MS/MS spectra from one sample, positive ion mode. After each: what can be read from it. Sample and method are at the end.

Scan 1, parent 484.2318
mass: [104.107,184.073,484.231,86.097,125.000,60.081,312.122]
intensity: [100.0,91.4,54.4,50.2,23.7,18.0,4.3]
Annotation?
C20H39NO10P+; most likely C20H38NO10P as [M+H]+. No structure assigned. Likely class: Glycerophospholipids. Retention time: 3.7 min.
Peak assignments: 60.081 C3H10N+; 86.097 C5H12N+; 104.107 C5H14NO+; 125.000 C2H6O4P+; 184.073 C5H15NO4P+; 312.122 C11H23NO7P+; 484.231 precursor
Possible structures for C20H38NO10P [M+H]+ (probability): CCCCCC(=O)OCC(COP(=O)([O-])OCC[N+](C)(C)C)OC(=O)CCCCC(=O)O (in silico): 0.04; CCCCCCC(=O)OCC(COP(=O)([O-])OCC[N+](C)(C)C)OC(=O)CCCC(=O)O (in silico): 0.04; CCCCCC(=O)OC(COC(=O)CCCCC(=O)O)COP(=O)([O-])OCC[N+](C)(C)C (in silico): 0.03; other: 0.89

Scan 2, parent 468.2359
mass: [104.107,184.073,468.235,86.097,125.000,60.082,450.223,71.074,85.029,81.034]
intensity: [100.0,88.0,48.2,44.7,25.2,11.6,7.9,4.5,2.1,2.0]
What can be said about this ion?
A weak lead: LPC 12:2;O2, C20H38NO9P, [M+H]+. Retention time: 3.4 min.
Peak assignments: 60.082 C3H10N+; 86.097 C5H12N+; 104.107 C5H14NO+; 125.000 C2H6O4P+; 184.073 C5H15NO4P+; 468.235 precursor

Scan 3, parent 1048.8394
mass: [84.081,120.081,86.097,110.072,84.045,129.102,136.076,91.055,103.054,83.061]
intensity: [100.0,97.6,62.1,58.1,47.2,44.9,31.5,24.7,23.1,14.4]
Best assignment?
Small ions: 120.081 C8H10N+, 110.072 C5H8N3+, 103.054 C8H7+, 91.055 C7H7+, 86.097 C5H12N+, 84.081 C5H10N+, 84.045 C4H6NO+, 83.061 C4H7N2+. Often a marker: 120.081 (phenylalanine immonium), 110.072 (histidine immonium), 91.055 (benzyl or tropylium); isomers are possible. No confident formula. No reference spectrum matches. Retention time: 4.6 min.

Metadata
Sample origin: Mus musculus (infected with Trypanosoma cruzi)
Mass spectrometer: Q Exactive
Latitude and longitude as deposited: 35.19 N, 97.44 W
Treatment: untreated
Health: acute Chagas disease
Method: polar C18, positive mode, Q Exactive
Extract: methanol (100%)
Material: blood plasma
Dataset: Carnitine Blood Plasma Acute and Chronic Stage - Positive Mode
